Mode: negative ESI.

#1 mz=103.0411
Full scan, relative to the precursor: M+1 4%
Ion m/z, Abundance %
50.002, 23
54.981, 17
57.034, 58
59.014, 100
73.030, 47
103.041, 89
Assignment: No confident match or formula. RT 1145 s. CE 53.

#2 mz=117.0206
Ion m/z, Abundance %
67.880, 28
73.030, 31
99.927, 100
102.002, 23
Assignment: Ion formula probably C5HN4-. Another ion of the same compound would help confirm this. Some main peaks are unassigned, so the spectrum may be mixed. The spectrum may be mixed. RT 1149 s. CE 53.

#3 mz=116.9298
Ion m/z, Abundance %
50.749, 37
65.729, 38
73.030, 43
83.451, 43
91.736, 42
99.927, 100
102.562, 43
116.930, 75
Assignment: Likely inorganic or metal-containing ion. A better scan would help confirm this. (p = 0.78) The spectrum may be mixed. RT 1149 s. CE 53.

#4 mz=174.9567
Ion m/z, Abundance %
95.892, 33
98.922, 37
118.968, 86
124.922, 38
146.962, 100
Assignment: Likely inorganic or metal-containing ion. (p = 0.65). RT 1132 s. CE 53.

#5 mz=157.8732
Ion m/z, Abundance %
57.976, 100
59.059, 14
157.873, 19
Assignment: Likely inorganic or metal-containing ion. A better scan would help confirm this. (p = 0.78). RT 1126 s. CE 53.

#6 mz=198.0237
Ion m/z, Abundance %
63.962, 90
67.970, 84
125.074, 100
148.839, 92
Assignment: Likely inorganic or metal-containing ion. (p = 0.65). RT 1146 s. CE 53.

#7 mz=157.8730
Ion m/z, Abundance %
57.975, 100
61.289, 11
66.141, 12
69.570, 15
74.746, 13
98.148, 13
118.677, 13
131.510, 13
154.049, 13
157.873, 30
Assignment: Likely inorganic or metal-containing ion. A better scan would help confirm this. (p = 0.78). RT 1149 s. CE 53.

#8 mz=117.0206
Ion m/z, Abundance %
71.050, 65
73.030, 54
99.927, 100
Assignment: Ion formula probably C5HN4-. Another ion of the same compound would help confirm this. The spectrum may be mixed. RT 1120 s. CE 53.

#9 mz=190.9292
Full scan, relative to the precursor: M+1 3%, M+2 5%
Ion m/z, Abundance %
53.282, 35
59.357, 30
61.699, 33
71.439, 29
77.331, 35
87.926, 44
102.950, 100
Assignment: Likely inorganic or metal-containing ion. A better scan would help confirm this. (p = 0.78). RT 1132 s. CE 53.

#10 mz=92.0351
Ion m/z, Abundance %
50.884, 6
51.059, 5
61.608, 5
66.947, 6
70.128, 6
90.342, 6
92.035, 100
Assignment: Ion formula probably C2H6NO3-. A better scan would help confirm this. RT 1152 s. CE 53.

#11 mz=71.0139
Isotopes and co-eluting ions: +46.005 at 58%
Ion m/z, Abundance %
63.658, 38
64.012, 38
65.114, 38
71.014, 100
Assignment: Ion formula probably C3H3O2-. Another ion of the same compound would help confirm this. Some main peaks are unassigned, so the spectrum may be mixed. RT 1129 s. CE 53.

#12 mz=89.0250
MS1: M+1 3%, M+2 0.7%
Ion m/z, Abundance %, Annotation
71.014, 3, C3H3O2- loss of H2O
71.017, 1, 
87.009, 2, 
89.025, 100, C3H5O3- precursor
Assignment: Ion C3H5O3-, likely [M-H]- of C3H6O3; structure open. (p = 0.89). RT 1122 s. CE 53.
Possible structures for C3H6O3 [M-H]- (probability): Lactic acid, CC(O)C(=O)O, p=7% | Dihydroxyacetone, O=C(CO)CO, p=7% | 1,1-dihydroxypropan-2-one, CC(=O)C(O)O, p=7% | prop-2-ene-1,1,2-triol, C=C(O)C(O)O, p=6% | Glyceraldehyde, O=CC(O)CO, p=6% | none of these, p=67%

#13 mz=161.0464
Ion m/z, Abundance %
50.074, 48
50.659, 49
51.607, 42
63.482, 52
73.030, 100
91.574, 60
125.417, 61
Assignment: Ion formula probably C7H5N4O-. Another ion of the same compound would help confirm this. The spectrum may be mixed. RT 1132 s. CE 53.

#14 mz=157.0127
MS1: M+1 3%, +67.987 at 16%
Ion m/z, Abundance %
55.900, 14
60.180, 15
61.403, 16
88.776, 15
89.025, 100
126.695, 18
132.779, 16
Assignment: Ion formula probably C5H2N4NaO-. Another ion of the same compound would help confirm this. Some main peaks are unassigned, so the spectrum may be mixed. RT 1119 s. CE 53.

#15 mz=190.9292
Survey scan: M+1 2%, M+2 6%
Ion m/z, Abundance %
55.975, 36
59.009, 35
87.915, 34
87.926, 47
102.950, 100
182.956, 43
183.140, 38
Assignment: Likely inorganic or metal-containing ion. (p = 0.65). RT 1155 s. CE 53.

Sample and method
Organism or sample type: Rattus norvegicus
Instrument: Thermo Q Exactive Orbitrap
Dose: 15 mg/kg/day
Treatment: fluoxetine
Time: 3 weeks treatment
Health: control (group housed)
Material: serum
Sample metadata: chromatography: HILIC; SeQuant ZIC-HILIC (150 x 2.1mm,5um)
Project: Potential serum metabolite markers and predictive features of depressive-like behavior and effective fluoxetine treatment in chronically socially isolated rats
